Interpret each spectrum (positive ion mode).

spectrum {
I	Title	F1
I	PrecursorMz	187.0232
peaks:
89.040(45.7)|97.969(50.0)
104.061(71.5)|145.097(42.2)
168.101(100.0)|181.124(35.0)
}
Best ion formula, uncertain: C8H8FO2S+. Another ion of the same compound would help confirm this. Elutes at 2.0 min.

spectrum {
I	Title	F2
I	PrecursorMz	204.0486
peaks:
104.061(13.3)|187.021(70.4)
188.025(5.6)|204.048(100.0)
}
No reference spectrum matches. Tentative formulas, best first: C11H10NOS+, score 0.22. Neutral losses: NH3 to 187.021. Elutes at 1.9 min.

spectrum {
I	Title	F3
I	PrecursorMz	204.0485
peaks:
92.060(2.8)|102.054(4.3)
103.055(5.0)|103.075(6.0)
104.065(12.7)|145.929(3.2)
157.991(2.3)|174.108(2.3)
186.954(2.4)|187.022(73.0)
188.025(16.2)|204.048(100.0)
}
The ion is C8H11FNO2S+. Likely class: Benzene and substituted derivatives. This scan alone may not settle the call. Confidence 0.96. Elutes at 1.9 min.
Fragment ions: 102.054 C4H8NO2+; 103.055 C5H8FO+; 187.022 C8H8FO2S+; 204.048 precursor

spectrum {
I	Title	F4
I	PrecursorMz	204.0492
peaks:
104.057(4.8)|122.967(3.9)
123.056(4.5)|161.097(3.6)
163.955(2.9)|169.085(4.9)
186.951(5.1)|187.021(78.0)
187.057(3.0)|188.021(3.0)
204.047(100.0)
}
The ion is C8H11FNO2S+. This scan alone may not settle the call. Confidence 0.96. Elutes at 1.8 min.
Fragment ions: 187.021 C8H8FO2S+; 204.047 precursor

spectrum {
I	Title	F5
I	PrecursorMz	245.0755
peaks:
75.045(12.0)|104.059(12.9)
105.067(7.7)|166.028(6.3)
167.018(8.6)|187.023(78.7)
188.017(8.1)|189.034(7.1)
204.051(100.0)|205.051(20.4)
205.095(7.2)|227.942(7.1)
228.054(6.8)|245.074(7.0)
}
The ion is C10H14FN2O2S+. Another ion of the same compound would help confirm this. Much of the strong signal is not assigned to this ion. Elutes at 2.0 min.

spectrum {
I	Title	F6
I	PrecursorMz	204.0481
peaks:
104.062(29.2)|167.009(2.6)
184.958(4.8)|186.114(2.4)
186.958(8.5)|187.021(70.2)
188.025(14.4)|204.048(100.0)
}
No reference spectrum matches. Tentative formulas, best first: C11H10NOS+, score 0.93. Top candidate: [M+H]+ of C11H9NOS. Neutral losses: NH3 to 187.021. Elutes at 1.8 min.

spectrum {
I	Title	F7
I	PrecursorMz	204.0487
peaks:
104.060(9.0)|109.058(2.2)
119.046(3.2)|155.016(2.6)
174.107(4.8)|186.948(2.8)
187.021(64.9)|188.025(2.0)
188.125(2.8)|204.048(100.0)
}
The ion is C8H11FNO2S+. Likely class: Benzene and substituted derivatives. This scan alone may not settle the call. Confidence 0.93. Elutes at 1.9 min.
Fragment ions: 155.016 C7H7O2S+; 187.021 C8H8FO2S+; 204.048 precursor

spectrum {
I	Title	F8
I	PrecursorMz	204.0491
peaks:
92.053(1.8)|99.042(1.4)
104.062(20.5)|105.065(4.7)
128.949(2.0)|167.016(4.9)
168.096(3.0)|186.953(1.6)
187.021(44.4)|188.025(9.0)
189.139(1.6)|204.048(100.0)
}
The ion is C8H11FNO2S+. Likely class: Benzene and substituted derivatives. This scan alone may not settle the call. Confidence 0.96. Elutes at 1.9 min.
Fragment ions: 187.021 C8H8FO2S+; 204.048 precursor

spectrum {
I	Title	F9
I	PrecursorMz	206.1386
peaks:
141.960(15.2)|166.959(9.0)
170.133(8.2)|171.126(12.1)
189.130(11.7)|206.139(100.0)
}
Best ion formula, uncertain: C9H20NO4+. This scan alone may not settle the call. Elutes at 2.1 min.

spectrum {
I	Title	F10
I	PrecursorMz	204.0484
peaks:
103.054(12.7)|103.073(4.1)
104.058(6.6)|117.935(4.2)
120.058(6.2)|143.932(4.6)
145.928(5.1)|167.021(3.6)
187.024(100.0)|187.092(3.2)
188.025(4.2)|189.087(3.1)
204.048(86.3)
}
The ion is C8H11FNO2S+. This scan alone may not settle the call. Elutes at 1.8 min.

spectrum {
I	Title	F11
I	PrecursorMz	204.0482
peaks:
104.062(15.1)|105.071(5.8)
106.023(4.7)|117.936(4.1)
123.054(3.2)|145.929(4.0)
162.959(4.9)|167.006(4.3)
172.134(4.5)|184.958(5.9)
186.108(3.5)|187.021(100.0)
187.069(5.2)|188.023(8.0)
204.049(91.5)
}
The ion is C8H11FNO2S+. Likely class: Benzene and substituted derivatives. This scan alone may not settle the call. Confidence 0.97. Elutes at 1.8 min.
Fragment ions: 104.062 C8H8+•; 187.021 C8H8FO2S+; 204.049 precursor

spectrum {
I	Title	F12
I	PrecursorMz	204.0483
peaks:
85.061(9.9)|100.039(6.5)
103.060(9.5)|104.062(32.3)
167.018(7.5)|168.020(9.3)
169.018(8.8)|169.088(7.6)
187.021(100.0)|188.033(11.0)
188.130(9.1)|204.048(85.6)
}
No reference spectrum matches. Tentative formulas, best first: C11H10NOS+, score 0.41. Neutral losses: NH3 to 187.021. By mass alone: 100.039 C4H6NO2+. Elutes at 1.7 min.

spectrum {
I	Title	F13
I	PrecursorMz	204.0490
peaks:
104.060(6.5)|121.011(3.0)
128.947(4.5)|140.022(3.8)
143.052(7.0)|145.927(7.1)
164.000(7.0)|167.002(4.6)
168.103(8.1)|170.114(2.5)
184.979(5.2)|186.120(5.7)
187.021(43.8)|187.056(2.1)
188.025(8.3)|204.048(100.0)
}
Best ion formula, uncertain: C8H11FNO2S+. Elutes at 2.1 min.

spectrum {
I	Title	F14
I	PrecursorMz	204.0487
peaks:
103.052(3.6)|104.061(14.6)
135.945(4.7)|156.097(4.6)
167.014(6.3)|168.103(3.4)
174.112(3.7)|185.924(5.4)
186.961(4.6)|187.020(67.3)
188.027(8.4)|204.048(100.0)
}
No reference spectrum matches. Tentative formulas, best first: C11H10NOS+, score 0.84. Top candidate: [M+H]+ of C11H9NOS. Elutes at 2.1 min.

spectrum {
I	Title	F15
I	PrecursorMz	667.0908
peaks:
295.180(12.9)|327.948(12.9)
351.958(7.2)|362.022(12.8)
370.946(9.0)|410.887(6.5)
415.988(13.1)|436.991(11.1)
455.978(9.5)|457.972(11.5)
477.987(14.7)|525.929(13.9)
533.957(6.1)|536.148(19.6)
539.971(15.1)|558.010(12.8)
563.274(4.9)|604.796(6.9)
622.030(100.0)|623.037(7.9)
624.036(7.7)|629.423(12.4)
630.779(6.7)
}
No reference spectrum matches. Formula: undetermined. Neutral losses: C2H7N to 622.030. Elutes at 2.1 min.

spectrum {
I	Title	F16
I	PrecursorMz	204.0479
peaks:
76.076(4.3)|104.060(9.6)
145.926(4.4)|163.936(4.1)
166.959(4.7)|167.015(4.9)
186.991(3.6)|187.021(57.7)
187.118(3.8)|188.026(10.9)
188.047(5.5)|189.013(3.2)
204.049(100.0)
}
The ion is C8H11FNO2S+. This scan alone may not settle the call. Confidence 0.93. Elutes at 1.8 min.
Fragment ions: 187.021 C8H8FO2S+; 204.049 precursor

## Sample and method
Sample origin: Homo sapiens
Mass spectrometer: maXis
This injection: clinical group: healthy, caries free; dentition stage: Mixed; material: saliva; method: C18 reverse phase, ESI positive, maXis; extract: methanol-water (4:1)
Study: Children Saliva
Keywords: Saliva Childhood Caries Health
Repository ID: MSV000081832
